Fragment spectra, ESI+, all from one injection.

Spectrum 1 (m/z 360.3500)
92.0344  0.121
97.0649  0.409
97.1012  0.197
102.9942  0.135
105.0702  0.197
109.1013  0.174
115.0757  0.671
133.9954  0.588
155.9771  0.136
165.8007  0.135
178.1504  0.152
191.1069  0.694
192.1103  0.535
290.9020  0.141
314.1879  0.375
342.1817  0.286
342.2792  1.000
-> Low-mass fragments fit 115.0757 C6H11O2+, 109.1013 C8H13+, 105.0702 C8H9+, 97.1012 C7H13+. No confident formula. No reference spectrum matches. Eluted at 31.5 min.

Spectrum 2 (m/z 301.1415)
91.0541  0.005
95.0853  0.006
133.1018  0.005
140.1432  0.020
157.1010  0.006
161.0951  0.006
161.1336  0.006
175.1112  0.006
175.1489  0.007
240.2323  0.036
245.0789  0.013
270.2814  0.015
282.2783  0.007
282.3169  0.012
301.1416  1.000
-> Ion formula probably C16H22NaO4+. Eluted at 31.5 min.

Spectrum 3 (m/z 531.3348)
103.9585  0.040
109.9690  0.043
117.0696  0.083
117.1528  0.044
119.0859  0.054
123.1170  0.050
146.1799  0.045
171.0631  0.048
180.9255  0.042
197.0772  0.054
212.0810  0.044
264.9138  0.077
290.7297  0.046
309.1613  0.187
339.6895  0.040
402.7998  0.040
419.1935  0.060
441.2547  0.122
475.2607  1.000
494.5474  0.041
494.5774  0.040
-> Low-mass fragments fit 123.1170 C9H15+, 119.0859 C9H11+, 117.0696 C9H9+. No confident formula. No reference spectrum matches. Eluted at 31.7 min.

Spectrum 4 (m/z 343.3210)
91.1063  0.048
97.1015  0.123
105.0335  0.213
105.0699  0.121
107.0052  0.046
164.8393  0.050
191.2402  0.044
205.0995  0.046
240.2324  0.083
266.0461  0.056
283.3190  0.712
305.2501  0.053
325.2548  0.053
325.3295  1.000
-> Ion formula probably C21H43O3+. This scan alone may not settle the call. Eluted at 31.8 min.

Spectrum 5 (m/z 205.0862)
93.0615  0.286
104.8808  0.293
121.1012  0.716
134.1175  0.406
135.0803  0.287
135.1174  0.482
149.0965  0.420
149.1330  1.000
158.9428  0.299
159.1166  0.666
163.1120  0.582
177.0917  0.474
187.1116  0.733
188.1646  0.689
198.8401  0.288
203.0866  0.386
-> Ion formula probably C12H13O3+. The call may need more than this one scan. Eluted at 31.8 min.

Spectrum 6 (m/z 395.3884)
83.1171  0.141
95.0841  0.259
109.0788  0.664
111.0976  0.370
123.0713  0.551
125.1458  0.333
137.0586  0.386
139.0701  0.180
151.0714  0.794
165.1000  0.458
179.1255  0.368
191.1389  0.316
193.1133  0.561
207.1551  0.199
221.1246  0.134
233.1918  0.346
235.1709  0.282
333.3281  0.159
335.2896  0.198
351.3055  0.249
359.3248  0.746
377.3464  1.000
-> Ion formula C26H51O2+; adduct and structure open. This scan alone may not settle the call. Some main peaks are unassigned, so the spectrum may be mixed. Eluted at 31.9 min.

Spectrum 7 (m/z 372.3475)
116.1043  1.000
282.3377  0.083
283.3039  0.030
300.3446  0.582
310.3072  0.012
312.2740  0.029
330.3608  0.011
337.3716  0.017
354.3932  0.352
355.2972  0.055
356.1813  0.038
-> Ion formula probably C22H46NO3+. Some main peaks are unassigned, so the spectrum may be mixed. Eluted at 32.0 min.

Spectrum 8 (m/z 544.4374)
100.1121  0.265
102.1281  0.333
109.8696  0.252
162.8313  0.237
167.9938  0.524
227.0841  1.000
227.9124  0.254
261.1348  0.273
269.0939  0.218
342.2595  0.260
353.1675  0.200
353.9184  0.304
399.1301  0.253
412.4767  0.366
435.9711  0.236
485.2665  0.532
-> Ion formula probably C34H58NO4+. This scan alone may not settle the call. Eluted at 32.0 min.

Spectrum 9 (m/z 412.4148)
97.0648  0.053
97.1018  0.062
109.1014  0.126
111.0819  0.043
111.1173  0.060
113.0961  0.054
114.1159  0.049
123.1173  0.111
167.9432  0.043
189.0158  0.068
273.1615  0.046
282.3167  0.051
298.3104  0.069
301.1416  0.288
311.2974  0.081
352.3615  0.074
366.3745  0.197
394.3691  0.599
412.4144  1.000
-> Ion formula probably C26H54NO2+. This scan alone may not settle the call. Eluted at 32.0 min.

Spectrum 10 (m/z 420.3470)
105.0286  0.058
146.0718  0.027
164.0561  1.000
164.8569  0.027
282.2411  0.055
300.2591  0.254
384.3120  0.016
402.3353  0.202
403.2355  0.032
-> Ion formula C26H46NO3+; adduct and structure open. This scan alone may not settle the call. Some main peaks are unassigned, so the spectrum may be mixed. Eluted at 32.2 min.

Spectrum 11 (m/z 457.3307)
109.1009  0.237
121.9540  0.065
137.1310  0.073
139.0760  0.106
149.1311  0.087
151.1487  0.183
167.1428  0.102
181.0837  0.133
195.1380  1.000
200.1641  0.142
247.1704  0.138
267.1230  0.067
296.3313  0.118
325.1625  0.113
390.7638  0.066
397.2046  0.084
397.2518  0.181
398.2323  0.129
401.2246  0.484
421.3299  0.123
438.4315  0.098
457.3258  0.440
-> Ion formula probably C29H45O4+. This scan alone may not settle the call. Eluted at 32.3 min.
Peak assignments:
- m/z 109.1009 C8H13+
- m/z 139.0760 C8H11O2+
- m/z 151.1487 C11H19+
- m/z 167.1428 C11H19O+
- m/z 195.1380 C12H19O2+
- m/z 247.1704 C16H23O2+

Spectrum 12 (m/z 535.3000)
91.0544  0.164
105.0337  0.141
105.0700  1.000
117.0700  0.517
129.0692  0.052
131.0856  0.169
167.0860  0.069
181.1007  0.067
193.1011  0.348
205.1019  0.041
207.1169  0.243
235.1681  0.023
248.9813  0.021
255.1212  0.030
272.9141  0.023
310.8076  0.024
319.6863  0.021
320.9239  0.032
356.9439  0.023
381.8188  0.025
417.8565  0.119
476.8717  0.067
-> Low-mass fragments fit 131.0856 C10H11+, 129.0692 C10H9+, 117.0700 C9H9+, 105.0700 C8H9+, 91.0544 C7H7+. Formula candidates: C40H39O+ (score 0.26, explains 74%). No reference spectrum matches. Eluted at 32.5 min.

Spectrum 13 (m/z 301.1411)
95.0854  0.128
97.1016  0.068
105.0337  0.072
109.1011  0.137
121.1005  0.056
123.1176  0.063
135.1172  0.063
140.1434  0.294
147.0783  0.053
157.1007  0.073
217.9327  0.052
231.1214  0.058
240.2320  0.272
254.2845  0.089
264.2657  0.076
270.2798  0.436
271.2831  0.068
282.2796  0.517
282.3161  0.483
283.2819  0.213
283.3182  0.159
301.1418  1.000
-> Low-mass fragments fit 157.1007 C12H13+, 140.1434 C9H18N+, 135.1172 C10H15+, 123.1176 C9H15+, 121.1005 C9H13+, 109.1011 C8H13+, 97.1016 C7H13+, 95.0854 C7H11+. No confident formula. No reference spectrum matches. Eluted at 32.7 min.

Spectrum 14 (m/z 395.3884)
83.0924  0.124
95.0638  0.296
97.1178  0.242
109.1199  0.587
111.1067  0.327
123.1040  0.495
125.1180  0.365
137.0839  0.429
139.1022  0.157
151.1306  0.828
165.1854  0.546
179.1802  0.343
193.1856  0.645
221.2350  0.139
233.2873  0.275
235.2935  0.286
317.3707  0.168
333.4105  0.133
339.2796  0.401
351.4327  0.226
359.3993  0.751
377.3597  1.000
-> Ion formula C26H51O2+; adduct and structure open. This scan alone may not settle the call. Some main peaks are unassigned, so the spectrum may be mixed. Eluted at 33.0 min.

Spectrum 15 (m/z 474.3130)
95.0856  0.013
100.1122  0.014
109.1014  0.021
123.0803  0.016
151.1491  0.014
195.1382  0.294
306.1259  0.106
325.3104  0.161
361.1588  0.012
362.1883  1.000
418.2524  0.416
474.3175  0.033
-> Losses from the precursor: C4H8 to 418.2524. Formula candidates: C28H45NO3P+ (score 0.21, explains 97%). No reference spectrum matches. Eluted at 33.2 min.

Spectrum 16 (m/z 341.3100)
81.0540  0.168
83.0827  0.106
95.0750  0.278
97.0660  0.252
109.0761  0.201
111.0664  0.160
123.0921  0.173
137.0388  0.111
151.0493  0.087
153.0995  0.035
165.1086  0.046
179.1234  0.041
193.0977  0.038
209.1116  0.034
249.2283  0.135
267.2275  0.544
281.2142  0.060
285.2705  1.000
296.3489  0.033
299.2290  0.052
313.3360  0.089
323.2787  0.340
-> Low-mass fragments fit 123.0921 C7H11N2+, 111.0664 C4H7N4+, 109.0761 C6H9N2+. No confident formula. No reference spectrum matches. Eluted at 33.4 min.

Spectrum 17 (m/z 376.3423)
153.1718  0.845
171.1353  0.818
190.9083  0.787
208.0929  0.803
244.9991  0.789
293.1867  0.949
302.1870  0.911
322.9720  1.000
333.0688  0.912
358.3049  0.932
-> Ion formula probably C21H46NO4+. Eluted at 33.5 min.

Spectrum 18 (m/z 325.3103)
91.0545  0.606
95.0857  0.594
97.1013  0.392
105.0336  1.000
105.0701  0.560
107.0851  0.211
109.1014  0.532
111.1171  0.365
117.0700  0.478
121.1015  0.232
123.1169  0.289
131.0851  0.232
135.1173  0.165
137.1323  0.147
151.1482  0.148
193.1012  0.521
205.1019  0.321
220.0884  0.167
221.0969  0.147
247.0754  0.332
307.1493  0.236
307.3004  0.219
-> Ion formula C21H41O2+; adduct and structure open. Eluted at 33.5 min.
Peak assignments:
- m/z 91.0545 C7H7+
- m/z 95.0857 C7H11+
- m/z 97.1013 C7H13+
- m/z 105.0701 C8H9+
- m/z 107.0851 C8H11+
- m/z 109.1014 C8H13+
- m/z 111.1171 C8H15+
- m/z 121.1015 C9H13+
- m/z 123.1169 C9H15+
- m/z 135.1173 C10H15+
- m/z 137.1323 C10H17+
- m/z 151.1482 C11H19+
- m/z 307.3004 C21H39O+ (loss of H2O)

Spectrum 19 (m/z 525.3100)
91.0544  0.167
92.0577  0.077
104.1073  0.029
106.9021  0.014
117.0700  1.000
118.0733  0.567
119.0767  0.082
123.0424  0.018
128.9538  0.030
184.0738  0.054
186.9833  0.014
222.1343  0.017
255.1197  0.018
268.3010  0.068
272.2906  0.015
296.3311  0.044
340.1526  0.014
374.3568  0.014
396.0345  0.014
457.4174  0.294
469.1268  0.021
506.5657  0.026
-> Low-mass fragments fit 117.0700 C9H9+, 91.0544 C7H7+. No confident formula. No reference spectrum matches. Eluted at 33.6 min.

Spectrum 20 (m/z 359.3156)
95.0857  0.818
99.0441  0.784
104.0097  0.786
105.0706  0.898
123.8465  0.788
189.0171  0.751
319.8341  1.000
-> Ion formula probably C21H43O4+. This scan alone may not settle the call. Eluted at 33.7 min.

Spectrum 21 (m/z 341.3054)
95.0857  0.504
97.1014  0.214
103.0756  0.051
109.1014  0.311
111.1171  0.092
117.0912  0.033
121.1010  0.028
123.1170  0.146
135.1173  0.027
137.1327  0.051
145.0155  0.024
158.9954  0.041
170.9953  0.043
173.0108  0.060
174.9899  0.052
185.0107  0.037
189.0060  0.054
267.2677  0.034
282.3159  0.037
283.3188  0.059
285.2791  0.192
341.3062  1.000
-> Likely the lipid MG 18:0 (C21H42O4, [M+H-H2O]+). Eluted at 34.4 min.
Peak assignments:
- m/z 95.0857 C7H11+
- m/z 97.1014 C7H13+
- m/z 103.0756 C5H11O2+
- m/z 109.1014 C8H13+
- m/z 111.1171 C8H15+
- m/z 117.0912 C6H13O2+
- m/z 121.1010 C9H13+
- m/z 123.1170 C9H15+
- m/z 135.1173 C10H15+
- m/z 137.1327 C10H17+
- m/z 267.2677 C18H35O+ (loss of C3H6O2)
- m/z 285.2791 C18H37O2+ (loss of C3H4O)
- m/z 341.3062 precursor

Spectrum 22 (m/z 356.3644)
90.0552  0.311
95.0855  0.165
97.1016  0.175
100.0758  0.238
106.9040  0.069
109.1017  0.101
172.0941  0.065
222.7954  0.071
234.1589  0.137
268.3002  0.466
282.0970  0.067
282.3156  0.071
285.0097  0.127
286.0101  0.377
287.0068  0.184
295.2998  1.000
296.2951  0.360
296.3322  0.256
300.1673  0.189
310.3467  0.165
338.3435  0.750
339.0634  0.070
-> Low-mass fragments fit 109.1017 C8H13+, 97.1016 C7H13+, 95.0855 C7H11+, 90.0552 C3H8NO2+. No confident formula. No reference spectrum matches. Eluted at 34.6 min.

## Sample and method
Organism or sample type: Homo sapiens
MS platform: LTQ Orbitrap Velos
Study design: Lipidomics of primary human airway epithelial cells infected with recombinant icMERS-CoV or mock-treated, sampled over a 0 to 48 h time course. The design compares infected with time-matched mock cells to define the host lipid response.
Extract: MPLEx chloroform/methanol, lipid phase
Method: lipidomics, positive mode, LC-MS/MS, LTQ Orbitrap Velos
Treatment: mock infection
Material: primary human airway epithelial cells
Time: 0 h
Title: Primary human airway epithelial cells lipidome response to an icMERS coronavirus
